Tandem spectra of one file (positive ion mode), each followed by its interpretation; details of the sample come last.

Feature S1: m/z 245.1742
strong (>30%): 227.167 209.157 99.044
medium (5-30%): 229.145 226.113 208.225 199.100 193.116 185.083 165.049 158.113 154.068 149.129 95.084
Tentative composition C13H25O4+. Observed at 167 s.

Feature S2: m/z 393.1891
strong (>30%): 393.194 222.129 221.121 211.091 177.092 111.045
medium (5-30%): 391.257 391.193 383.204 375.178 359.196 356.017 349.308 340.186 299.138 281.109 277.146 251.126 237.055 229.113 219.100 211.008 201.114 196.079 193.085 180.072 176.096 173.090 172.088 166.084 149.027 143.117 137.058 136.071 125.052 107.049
Losses from the precursor: H2O to 375.178. Fragments with one fitting formula: 111.045 C6H7O2+. Observed at 176 s.

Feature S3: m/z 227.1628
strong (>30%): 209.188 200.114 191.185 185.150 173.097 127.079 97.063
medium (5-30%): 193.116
Tentative composition C13H23O3+. A better scan would help confirm this. Observed at 232 s.

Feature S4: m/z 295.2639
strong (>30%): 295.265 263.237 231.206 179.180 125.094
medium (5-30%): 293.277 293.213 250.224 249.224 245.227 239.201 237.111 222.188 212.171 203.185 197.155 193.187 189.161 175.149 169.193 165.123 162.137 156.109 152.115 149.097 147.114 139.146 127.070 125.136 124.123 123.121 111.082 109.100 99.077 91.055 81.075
Tentative composition C19H35O2+. Much of the strong signal is not assigned to this ion. Observed at 494 s.

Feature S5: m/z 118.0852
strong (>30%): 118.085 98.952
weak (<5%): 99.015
The ion is C5H12NO2+. A better scan would help confirm this. Observed at 596 s.

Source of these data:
Source: Homo sapiens
Acquired on: maXis
Preparation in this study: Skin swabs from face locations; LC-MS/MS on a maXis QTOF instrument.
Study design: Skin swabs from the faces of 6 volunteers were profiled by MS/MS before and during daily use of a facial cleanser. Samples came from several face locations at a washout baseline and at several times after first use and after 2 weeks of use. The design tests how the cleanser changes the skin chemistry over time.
This injection: time: day 1, 24 hours after first use; material: facial skin swab; treatment: Colgate facial cleanser
Project: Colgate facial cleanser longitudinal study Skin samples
Keywords: Facial cleanser, skin, temporal
